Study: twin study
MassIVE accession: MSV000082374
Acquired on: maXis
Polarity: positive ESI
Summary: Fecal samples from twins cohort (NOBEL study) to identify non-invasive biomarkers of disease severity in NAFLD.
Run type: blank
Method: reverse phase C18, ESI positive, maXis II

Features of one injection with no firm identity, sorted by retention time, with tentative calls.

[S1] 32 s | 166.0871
[[166.0868, 100] precursor, [120.0810, 18] C8H10N+ (CH2O2 lost), [121.0804, 4], [107.0498, 2] C7H7O+ (C2H5NO lost), [133.9959, 2], [116.9714, 2], [138.9518, 2], [84.9596, 2], [125.9646, 2], [149.0574, 2], [160.0323, 2], [119.0195, 2], [79.0540, 1] C6H7+ (C3H5NO2 lost), [125.9876, 1], [143.9958, 1], [84.0142, 1], [102.9670, 1], [147.1186, 1]]
Best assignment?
Ion formula C9H12NO2+; adduct and structure open. A better scan would help confirm this. (p = 0.91).
Structure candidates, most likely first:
Cinnamic acid, O=C(O)C=Cc1ccccc1 as [M+NH4]+: 24%
Phenylalanine, NC(Cc1ccccc1)C(=O)O as [M+H]+: 10%
none of these: 66%

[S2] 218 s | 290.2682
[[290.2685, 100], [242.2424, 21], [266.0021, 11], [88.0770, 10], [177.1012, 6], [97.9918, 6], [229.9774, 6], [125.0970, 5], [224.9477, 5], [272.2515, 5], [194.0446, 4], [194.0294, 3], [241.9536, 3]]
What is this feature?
Tentative composition C16H36NO3+. A better scan would help confirm this.

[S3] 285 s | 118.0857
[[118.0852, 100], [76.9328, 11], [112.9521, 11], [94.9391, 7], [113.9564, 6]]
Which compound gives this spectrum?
Tentative composition C5H12NO2+. A better scan would help confirm this.

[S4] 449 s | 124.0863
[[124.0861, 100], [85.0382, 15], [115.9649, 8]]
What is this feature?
Tentative composition C6H10N3+. A better scan would help confirm this.

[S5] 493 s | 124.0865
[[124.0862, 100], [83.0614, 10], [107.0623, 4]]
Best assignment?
Tentative composition C6H10N3+. A better scan would help confirm this.

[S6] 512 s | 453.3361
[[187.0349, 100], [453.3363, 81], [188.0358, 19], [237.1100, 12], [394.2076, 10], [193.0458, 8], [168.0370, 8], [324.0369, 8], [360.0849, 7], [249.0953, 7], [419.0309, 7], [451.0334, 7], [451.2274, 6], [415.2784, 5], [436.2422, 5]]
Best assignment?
Tentative composition C30H45O3+. A better scan would help confirm this. Much of the strong signal is not assigned to this ion.

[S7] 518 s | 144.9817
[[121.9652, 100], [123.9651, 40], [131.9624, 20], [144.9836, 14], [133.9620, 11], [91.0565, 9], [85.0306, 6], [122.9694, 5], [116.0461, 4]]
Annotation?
Reads as inorganic or metal-containing ion. (p = 0.80)

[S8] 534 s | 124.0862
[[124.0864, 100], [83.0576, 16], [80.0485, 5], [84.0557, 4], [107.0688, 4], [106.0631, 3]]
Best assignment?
Ion formula C6H10N3+; adduct and structure open. A better scan would help confirm this.
